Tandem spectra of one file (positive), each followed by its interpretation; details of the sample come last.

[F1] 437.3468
> 50 %: m/z 89.0602 [C4H9O2+] 227.2004 [C14H27O2+]
15–50 %: m/z 133.0860
≤ 15 %: m/z 81.0705 [C6H9+] 85.1017 [C6H13+] 87.0446 [C4H7O2+] 93.0704 [C7H9+] 95.0860 [C7H11+] 107.0858 [C8H11+] 109.1015 [C8H13+] 121.1014 [C9H13+] 135.1168 [C10H15+] 177.1122 [C8H17O4+] 228.2039
ID: Likely formula C23H48O7 ([M+H]+, ion C23H49O7+). RT 325 s.
Chance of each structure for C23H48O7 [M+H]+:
CCCCCCCCCCCOCCOCCOCCOCCOCCOCCO: 0.49
not listed: 0.51

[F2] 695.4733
> 50 %: m/z 89.0602 125.0962 [C8H13O+] 133.0860 189.1121 [C9H17O4+] 227.1275 [C12H19O4+] 281.2473 [C18H33O2+]
15–50 %: m/z 81.0704 [C6H9+] 87.0446 [C4H7O2+] 95.0860 [C7H11+] 97.1016 [C7H13+] 101.0601 [C5H9O2+] 117.0913 [C6H13O2+] 131.0705 [C6H11O3+] 283.2630 [C18H35O2+]
ID: Ion formula probably C39H67O10+. RT 338 s.

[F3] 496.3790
> 50 %: m/z 89.0602 103.0394 [C4H7O3+] 133.0860
15–50 %: m/z 85.1017 [C6H13+] 87.0446 [C4H7O2+] 103.0757 [C5H11O2+] 131.0704 [C6H11O3+] 177.1120 297.1540
≤ 15 %: m/z 101.0601 [C5H9O2+] 117.0912 [C6H13O2+] 147.0652 147.1015 [C7H15O3+] 283.1749
ID: Ion formula probably C32H50NO3+. Another ion of the same compound would help confirm this. RT 339 s.

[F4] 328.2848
> 50 %: m/z 90.0555 [C3H8NO2+]
15–50 %: m/z 76.0400 [C2H6NO2+]
≤ 15 %: m/z 81.0705 [C6H9+] 83.0861 [C6H11+] 85.1017 [C6H13+] 89.0602 91.0586 95.0860 [C7H11+] 97.1016 [C7H13+] 109.1015 [C8H13+] 111.1171 123.1170 187.2252 310.2741
ID: Likely formula C19H37NO3 ([M+H]+, ion C19H38NO3+). Likely class: Carboxylic acids and derivatives. RT 339 s.
Chance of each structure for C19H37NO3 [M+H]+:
Ala-C16:0, CCCCCCCCCCCCCCCC(=O)NC(C)C(=O)O: 0.30
not listed: 0.70

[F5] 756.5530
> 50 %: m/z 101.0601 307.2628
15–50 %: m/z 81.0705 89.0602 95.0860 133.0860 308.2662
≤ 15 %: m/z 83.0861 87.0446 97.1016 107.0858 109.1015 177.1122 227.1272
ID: Fragments with one fitting formula: 109.1015 C8H13+, 107.0858 C8H11+, 101.0601 C5H9O2+, 97.1016 C7H13+, 95.0860 C7H11+, 89.0602 C4H9O2+, 87.0446 C4H7O2+, 83.0861 C6H11+, 81.0705 C6H9+. Possible markers: 89.0602 (polyethylene glycol unit). Formula: undetermined. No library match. RT 320 s.

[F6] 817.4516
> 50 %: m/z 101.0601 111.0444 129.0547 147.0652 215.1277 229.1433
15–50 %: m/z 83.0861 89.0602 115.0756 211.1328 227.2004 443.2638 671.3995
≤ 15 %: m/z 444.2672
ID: Fragments with one fitting formula: 129.0547 C6H9O3+, 115.0756 C6H11O2+, 111.0444 C6H7O2+, 101.0601 C5H9O2+, 89.0602 C4H9O2+, 83.0861 C6H11+. Possible markers: 89.0602 (polyethylene glycol unit). Formula: undetermined. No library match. RT 318 s.

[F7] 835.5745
> 50 %: m/z 835.5745 [C42H84NaO14+ precursor]
≤ 15 %: m/z 85.1018 [C6H13+] 87.0446 [C4H7O2+] 89.0602 [C4H9O2+] 101.0601 [C5H9O2+] 103.0394 [C4H7O3+] 117.0926 133.0859 177.1122 [C8H17O4+] 184.0736 [C9H12O4+•] 283.2627 [C18H35O2+] 284.2660 793.5269 [C39H78NaO14+ (loss of C3H6)] 794.5328
ID: Likely formula C42H84O14 ([M+Na]+, ion C42H84NaO14+). Another ion of the same compound would help confirm this. RT 338 s.

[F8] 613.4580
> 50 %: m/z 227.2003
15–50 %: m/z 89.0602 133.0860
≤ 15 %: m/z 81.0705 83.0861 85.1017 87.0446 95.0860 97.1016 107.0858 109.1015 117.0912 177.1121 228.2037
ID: Fragments with one fitting formula: 89.0602 C4H9O2+. Possible markers: 89.0602 (polyethylene glycol unit). Formula: undetermined. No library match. RT 322 s.

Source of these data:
Listed for the study as a whole: Homo sapiens, environmental samples
Instrument: Orbitrap (Q-Exactive)
Study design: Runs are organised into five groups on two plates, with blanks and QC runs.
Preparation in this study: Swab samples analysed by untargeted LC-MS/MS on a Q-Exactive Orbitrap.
Material: swab
